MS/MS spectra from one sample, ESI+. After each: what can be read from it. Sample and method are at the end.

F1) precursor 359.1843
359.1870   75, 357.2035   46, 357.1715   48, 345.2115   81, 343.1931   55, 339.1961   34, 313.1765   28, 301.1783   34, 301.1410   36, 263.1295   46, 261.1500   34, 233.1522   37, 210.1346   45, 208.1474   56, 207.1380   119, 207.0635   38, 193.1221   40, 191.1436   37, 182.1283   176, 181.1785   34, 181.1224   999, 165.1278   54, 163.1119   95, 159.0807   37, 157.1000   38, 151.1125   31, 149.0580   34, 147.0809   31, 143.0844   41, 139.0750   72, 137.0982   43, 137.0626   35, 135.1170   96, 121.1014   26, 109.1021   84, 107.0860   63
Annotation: Tentative composition C21H27O5+. (p = 0.61). It comes off at 3.5 min.
Assigned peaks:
- 359.1870 C21H27O5+ (precursor)
- 207.1380 C13H19O2+
- 181.1224 C11H17O2+
- 165.1278 C11H17O+
- 143.0844 C11H11+
- 139.0750 C8H11O2+
- 135.1170 C10H15+
- 109.1021 C8H13+
- 107.0860 C8H11+

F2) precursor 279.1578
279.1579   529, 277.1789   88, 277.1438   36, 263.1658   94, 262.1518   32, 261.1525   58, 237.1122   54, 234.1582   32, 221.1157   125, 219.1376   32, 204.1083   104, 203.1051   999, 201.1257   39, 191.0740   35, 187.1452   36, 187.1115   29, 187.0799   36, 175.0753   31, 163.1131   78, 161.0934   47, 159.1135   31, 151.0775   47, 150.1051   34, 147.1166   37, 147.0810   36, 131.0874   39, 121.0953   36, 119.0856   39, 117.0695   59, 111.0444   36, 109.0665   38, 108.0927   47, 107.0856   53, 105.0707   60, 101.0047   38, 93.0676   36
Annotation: Tentative composition C16H23O4+. The call may need more than this one scan. It comes off at 3.4 min.

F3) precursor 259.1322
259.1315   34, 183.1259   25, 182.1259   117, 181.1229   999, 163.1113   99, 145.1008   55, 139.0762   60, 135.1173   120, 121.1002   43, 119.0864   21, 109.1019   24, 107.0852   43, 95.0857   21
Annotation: Tentative formulas, best first: C16H19O3+ (score 0.60, explains 77%). If C16H19O3+: assigned ions: 139.0762 C8H11O2+, 135.1173 C10H15+, 107.0852 C8H11+. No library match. It comes off at 3.5 min.

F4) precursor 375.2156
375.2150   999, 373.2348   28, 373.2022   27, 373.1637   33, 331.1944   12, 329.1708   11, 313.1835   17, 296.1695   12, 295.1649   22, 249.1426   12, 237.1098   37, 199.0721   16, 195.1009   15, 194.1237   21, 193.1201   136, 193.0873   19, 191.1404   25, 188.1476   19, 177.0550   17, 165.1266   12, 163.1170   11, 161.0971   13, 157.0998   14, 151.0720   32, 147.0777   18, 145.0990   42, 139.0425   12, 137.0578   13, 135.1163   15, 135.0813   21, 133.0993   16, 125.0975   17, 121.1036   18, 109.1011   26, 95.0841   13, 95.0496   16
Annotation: Fragments with one fitting formula: 135.1163 C10H15+, 109.1011 C8H13+, 95.0496 C6H7O+. No confident formula. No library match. It comes off at 4.2 min.

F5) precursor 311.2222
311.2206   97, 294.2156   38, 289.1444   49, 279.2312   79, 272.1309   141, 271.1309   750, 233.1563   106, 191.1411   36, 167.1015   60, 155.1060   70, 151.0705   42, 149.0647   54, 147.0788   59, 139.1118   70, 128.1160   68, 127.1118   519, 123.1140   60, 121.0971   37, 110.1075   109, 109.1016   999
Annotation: Ion C18H31O4+, likely [M+H]+ of C18H30O4; structure open. This scan alone may not settle the call. (p = 0.74). It comes off at 4.0 min.
Assigned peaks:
- 311.2206 C18H31O4+ (precursor)
- 155.1060 C9H15O2+
- 139.1118 C9H15O+
- 127.1118 C8H15O+
- 109.1016 C8H13+

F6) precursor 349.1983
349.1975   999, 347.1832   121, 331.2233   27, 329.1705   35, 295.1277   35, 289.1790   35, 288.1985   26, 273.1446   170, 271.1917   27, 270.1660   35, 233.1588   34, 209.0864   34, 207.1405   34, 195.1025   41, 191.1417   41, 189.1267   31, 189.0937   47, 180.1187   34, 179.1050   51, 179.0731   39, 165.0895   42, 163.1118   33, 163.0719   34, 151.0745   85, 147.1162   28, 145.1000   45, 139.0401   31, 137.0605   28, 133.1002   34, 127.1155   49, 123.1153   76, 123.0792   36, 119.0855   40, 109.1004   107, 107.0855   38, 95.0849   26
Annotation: Tentative composition C18H30NaO5+. Another ion of the same compound would help confirm this. (p = 0.72). It comes off at 3.8 min.
Assigned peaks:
- 349.1975 C18H30NaO5+ (precursor)
- 273.1446 C15H22NaO3+ (loss of C3H8O2)
- 271.1917 C15H27O4+ (loss of C3H3NaO)
- 195.1025 C11H15O3+
- 189.1267 C13H17O+
- 179.1050 C9H16NaO2+
- 165.0895 C8H14NaO2+
- 163.0719 C8H12NaO2+
- 151.0745 C9H11O2+
- 147.1162 C11H15+
- 137.0605 C8H9O2+
- 119.0855 C9H11+
- 109.1004 C8H13+
- 107.0855 C8H11+
- 95.0849 C7H11+

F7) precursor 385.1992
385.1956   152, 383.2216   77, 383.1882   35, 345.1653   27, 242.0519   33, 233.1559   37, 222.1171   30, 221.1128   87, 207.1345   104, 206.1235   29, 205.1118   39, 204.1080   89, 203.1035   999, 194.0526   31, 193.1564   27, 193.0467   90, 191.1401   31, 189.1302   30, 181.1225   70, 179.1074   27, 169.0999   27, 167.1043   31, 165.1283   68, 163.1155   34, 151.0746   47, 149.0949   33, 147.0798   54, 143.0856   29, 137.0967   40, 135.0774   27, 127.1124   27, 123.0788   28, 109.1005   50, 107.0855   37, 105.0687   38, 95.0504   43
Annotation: Ion C21H30NaO5+, likely [M+Na]+ of C21H30O5; structure open. Another ion of the same compound would help confirm this. (p = 0.77). It comes off at 3.5 min.
Assigned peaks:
- 207.1345 C11H20NaO2+
- 203.1035 C11H16NaO2+
- 193.0467 C8H10NaO4+
- 181.1225 C11H17O2+
- 165.1283 C11H17O+
- 151.0746 C9H11O2+
- 147.0798 C10H11O+
- 109.1005 C8H13+

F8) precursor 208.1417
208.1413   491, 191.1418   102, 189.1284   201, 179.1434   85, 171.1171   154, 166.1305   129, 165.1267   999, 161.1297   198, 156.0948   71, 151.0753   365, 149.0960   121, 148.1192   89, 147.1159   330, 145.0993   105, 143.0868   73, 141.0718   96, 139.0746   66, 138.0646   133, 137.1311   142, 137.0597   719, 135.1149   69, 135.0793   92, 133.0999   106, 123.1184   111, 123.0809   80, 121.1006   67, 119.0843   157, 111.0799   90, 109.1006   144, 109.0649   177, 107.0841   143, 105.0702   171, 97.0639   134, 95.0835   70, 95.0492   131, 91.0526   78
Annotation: Fragments with one fitting formula: 109.1006 C8H13+. No confident formula. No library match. It comes off at 3.5 min.

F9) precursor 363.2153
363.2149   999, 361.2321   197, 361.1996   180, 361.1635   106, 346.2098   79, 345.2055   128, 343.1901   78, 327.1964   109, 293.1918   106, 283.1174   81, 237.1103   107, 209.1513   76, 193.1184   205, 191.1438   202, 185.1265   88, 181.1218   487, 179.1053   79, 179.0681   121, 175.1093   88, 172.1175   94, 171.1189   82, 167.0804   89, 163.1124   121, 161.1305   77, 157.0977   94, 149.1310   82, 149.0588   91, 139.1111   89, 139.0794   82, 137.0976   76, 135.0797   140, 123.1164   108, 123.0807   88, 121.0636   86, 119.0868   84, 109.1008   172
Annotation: Tentative composition C21H31O5+. This scan alone may not settle the call. It comes off at 3.7 min.

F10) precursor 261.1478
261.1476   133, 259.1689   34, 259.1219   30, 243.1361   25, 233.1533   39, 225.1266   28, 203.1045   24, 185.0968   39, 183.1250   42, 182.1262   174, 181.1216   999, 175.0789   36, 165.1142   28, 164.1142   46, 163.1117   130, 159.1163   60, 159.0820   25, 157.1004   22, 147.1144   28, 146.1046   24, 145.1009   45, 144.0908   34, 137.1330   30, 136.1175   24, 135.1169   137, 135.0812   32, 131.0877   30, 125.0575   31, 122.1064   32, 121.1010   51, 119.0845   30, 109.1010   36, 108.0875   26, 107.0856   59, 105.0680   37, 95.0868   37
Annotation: Tentative composition C16H21O3+. The call may need more than this one scan. (p = 0.54). It comes off at 3.6 min.
Assigned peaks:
- 261.1476 C16H21O3+ (precursor)
- 181.1216 C11H17O2+ (loss of C5H4O)
- 159.1163 C12H15+
- 135.1169 C10H15+
- 107.0856 C8H11+

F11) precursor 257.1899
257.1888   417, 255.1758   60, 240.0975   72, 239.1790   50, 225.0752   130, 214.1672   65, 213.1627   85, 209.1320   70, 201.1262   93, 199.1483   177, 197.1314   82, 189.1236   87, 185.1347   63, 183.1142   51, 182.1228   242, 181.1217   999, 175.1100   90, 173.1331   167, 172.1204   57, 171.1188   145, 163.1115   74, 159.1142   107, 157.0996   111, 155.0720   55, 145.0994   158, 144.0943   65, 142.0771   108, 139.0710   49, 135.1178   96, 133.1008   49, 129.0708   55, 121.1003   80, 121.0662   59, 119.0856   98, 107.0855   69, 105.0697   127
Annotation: Tentative composition C18H25O+. Much of the strong signal is not assigned to this ion. It comes off at 3.9 min.

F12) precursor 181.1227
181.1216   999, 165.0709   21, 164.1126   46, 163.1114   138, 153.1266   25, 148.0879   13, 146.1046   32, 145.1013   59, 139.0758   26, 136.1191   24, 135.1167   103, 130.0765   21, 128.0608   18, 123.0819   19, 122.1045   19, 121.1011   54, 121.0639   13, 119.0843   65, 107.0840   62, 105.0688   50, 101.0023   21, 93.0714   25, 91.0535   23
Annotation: Likely Dihydroactinidiolide, CC1(C)CCCC2(C)OC(=O)C=C12 (C11H16O2, [M+H]+). (p = 0.74). It comes off at 4.0 min.
Assigned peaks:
- 181.1216 C11H17O2+ (precursor)
- 153.1266 C10H17O+ (loss of CO)
- 139.0758 C8H11O2+ (loss of C3H6)
- 135.1167 C10H15+ (loss of CH2O2)
- 130.0765 C10H10+•
- 121.0639 C8H9O+ (loss of C3H8O)
- 105.0688 C8H9+ (loss of C3H8O2)
- 91.0535 C7H7+ (loss of C4H10O2)
Structure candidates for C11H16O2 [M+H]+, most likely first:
- 0.74 Dihydroactinidiolide, CC1(C)CCCC2(C)OC(=O)C=C12
- 0.06 3,6,6-trimethyl-4,5,7,7a-tetrahydro-1-benzofuran-2-one, CC1=C2CCC(C)(C)CC2OC1=O
- 0.05 3,4-dimethyl-1-oxaspiro[4.5]dec-3-en-2-one, CC1=C(C)C2(CCCCC2)OC1=O
- 0.15 not listed

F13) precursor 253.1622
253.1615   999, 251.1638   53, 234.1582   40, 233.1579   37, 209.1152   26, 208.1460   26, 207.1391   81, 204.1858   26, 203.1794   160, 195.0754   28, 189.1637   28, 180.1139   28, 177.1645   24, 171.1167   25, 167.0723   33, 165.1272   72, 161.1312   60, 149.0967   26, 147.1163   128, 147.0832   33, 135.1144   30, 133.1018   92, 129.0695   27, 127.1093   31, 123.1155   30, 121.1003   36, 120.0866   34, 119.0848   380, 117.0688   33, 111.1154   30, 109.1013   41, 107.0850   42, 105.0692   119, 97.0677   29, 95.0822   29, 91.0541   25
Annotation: Tentative composition C15H25OS+. This scan alone may not settle the call. (p = 0.83). It comes off at 3.8 min.
Assigned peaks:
- 253.1615 C15H25OS+ (precursor)
- 203.1794 C15H23+ (loss of H2OS)
- 189.1637 C14H21+ (loss of CH4OS)
- 177.1645 C13H21+ (loss of C2H4OS)
- 171.1167 C13H15+ (loss of C2H10OS)
- 165.1272 C11H17O+ (loss of C4H8S)
- 149.0967 C10H13O+
- 147.1163 C11H15+
- 147.0832 C7H15OS+
- 129.0695 C10H9+
- 119.0848 C9H11+
- 117.0688 C9H9+
- 109.1013 C8H13+
- 107.0850 C8H11+
- 105.0692 C8H9+
- 91.0541 C7H7+

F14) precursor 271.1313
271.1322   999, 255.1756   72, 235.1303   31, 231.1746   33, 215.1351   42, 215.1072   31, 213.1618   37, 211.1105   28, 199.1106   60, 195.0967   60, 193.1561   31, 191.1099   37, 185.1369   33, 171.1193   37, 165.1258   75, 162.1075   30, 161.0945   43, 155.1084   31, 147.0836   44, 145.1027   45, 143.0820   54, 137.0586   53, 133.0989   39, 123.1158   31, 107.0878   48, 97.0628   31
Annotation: Tentative composition C15H20NaO3+. It comes off at 3.5 min.

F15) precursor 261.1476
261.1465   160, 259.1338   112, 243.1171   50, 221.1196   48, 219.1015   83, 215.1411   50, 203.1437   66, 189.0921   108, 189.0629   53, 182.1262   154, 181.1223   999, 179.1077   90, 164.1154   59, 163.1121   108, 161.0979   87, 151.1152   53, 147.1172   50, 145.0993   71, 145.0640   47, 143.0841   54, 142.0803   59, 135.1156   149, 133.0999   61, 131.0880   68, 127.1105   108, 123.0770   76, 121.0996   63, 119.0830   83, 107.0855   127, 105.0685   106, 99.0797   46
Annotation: Tentative formulas, best first: C16H21O3+ (score 0.56, explains 47%). If C16H21O3+: fragment formulas: 219.1015 C13H15O3+, 203.1437 C14H19O+, 189.0921 C12H13O2+, 181.1223 C11H17O2+, 179.1077 C11H15O2+, 147.1172 C11H15+, 145.0640 C10H9O+, 107.0855 C8H11+, 99.0797 C6H11O+. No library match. It comes off at 3.8 min.

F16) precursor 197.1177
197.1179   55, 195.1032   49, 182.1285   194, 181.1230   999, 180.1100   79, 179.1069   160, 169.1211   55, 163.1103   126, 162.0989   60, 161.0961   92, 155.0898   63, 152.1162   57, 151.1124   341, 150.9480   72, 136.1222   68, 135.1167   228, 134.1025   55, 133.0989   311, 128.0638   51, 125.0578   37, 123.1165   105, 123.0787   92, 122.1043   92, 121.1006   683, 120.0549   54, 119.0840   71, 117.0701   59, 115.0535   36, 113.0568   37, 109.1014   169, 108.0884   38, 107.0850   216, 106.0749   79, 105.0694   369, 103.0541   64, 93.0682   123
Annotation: Ion C11H17O3+, likely [M+H]+ of C11H16O3; structure open. (p = 0.75). It comes off at 3.4 min.
Assigned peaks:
- 197.1179 C11H17O3+ (precursor)
- 179.1069 C11H15O2+ (loss of H2O)
- 169.1211 C10H17O2+ (loss of CO)
- 161.0961 C11H13O+ (loss of 2 H2O)
- 151.1124 C10H15O+ (loss of CH2O2)
- 135.1167 C10H15+ (loss of CH2O3)
- 123.1165 C9H15+ (loss of C2H2O3)
- 117.0701 C9H9+ (loss of C2H8O3)
- 109.1014 C8H13+ (loss of C3H4O3)
- 107.0850 C8H11+ (loss of C3H6O3)
- 105.0694 C8H9+ (loss of C3H8O3)
- 103.0541 C8H7+ (loss of C3H10O3)

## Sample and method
Sample origin: Cyanobacteria
Acquired on: maXis
Study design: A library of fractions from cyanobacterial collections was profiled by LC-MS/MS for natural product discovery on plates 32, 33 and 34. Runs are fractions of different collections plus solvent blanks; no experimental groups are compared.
Study: Cyanobacteria Plate 32 33 34
Repository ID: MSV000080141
